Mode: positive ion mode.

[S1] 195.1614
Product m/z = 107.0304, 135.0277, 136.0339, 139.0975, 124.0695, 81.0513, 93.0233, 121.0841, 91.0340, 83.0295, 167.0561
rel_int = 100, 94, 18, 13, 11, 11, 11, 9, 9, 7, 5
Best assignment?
Precursor loses C4H8 to 139.0975. Formula: undetermined. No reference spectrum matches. Retention 363 s.

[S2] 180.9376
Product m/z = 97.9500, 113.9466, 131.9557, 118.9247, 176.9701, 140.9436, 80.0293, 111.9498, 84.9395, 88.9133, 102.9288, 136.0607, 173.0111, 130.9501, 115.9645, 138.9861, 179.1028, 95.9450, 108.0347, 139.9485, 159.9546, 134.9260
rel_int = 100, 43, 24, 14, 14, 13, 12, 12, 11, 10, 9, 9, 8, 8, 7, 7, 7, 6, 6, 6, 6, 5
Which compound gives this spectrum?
Likely inorganic or metal-containing ion. Retention 107 s.

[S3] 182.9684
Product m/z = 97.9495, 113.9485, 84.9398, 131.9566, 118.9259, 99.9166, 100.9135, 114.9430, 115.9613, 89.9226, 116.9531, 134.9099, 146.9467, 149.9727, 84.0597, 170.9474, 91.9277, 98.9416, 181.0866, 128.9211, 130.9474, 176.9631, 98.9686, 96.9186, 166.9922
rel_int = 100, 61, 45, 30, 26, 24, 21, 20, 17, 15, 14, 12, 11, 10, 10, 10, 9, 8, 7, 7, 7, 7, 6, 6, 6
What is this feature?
Likely inorganic or metal-containing ion. Retention 95 s.

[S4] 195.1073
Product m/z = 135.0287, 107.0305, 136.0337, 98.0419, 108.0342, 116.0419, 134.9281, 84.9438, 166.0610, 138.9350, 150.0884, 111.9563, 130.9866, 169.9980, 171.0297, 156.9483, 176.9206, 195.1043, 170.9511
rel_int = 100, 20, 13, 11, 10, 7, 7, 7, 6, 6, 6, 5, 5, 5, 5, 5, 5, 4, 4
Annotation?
Best ion formula, uncertain: C8H12N5O+. The selected precursor is its M+1 isotope peak. Retention 217 s.

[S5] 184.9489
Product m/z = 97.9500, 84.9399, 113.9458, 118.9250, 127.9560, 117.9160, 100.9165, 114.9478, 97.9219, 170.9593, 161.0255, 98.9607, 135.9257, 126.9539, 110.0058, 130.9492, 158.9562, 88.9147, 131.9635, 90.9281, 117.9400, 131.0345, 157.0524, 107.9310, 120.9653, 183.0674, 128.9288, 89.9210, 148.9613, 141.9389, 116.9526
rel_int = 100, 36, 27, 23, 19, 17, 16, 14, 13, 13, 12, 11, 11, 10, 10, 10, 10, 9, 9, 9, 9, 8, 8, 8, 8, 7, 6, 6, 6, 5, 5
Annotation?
Likely inorganic or metal-containing ion. Retention 73 s.

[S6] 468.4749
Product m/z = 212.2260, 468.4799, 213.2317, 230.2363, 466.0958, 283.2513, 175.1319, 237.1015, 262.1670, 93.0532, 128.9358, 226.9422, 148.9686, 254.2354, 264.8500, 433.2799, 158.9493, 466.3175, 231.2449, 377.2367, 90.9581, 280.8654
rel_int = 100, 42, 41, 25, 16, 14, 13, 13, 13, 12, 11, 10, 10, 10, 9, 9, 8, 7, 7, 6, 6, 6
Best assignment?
Best ion formula, uncertain: C30H62NO2+. This scan alone may not settle the call. Much of the strong signal is not assigned to this ion. Retention 402 s.

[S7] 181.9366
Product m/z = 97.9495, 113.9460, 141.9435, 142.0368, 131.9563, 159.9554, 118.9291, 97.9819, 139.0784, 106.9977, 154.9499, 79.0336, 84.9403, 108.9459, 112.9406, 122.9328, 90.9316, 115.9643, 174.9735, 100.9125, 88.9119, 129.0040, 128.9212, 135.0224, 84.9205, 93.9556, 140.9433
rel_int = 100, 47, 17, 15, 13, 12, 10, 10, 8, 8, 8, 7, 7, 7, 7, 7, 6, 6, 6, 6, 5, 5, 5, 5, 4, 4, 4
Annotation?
Likely inorganic or metal-containing ion. Retention 123 s.

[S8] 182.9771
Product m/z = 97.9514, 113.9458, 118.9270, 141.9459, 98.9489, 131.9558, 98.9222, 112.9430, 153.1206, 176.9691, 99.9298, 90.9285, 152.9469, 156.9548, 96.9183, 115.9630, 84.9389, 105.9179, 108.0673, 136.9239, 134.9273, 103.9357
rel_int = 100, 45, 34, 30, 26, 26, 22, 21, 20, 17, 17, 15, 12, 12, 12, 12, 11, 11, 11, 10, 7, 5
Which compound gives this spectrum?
Likely inorganic or metal-containing ion. Retention 127 s.

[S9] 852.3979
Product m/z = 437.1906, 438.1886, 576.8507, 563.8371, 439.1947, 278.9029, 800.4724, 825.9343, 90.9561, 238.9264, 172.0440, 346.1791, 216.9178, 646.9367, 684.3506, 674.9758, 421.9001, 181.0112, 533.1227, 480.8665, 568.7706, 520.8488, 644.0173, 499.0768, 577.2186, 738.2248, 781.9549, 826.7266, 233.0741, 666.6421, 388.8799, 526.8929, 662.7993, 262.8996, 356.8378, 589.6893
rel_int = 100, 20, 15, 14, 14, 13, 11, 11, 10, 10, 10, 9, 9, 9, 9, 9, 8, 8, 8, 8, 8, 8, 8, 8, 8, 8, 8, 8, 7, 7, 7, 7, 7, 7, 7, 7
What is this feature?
Best ion formula, uncertain: C48H60NaO12+. The selected precursor is its M+1 isotope peak. Retention 322 s.

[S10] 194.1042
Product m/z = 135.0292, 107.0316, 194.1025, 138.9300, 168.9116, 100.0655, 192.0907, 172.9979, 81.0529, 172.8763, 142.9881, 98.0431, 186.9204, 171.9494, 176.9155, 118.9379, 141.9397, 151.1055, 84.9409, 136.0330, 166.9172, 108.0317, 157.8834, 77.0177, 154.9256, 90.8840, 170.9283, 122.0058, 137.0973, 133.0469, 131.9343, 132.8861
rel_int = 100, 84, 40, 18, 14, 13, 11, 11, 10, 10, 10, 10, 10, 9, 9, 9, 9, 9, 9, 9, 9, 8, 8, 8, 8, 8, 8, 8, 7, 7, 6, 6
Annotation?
Best ion formula, uncertain: C8H12N5O+. This scan alone may not settle the call. Much of the strong signal is not assigned to this ion. Retention 92 s.

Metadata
Mass spectrometer: maXis
Study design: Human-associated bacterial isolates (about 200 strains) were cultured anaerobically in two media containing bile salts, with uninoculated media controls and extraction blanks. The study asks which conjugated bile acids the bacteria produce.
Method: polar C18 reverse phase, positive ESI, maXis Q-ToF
Run type: blank
Study: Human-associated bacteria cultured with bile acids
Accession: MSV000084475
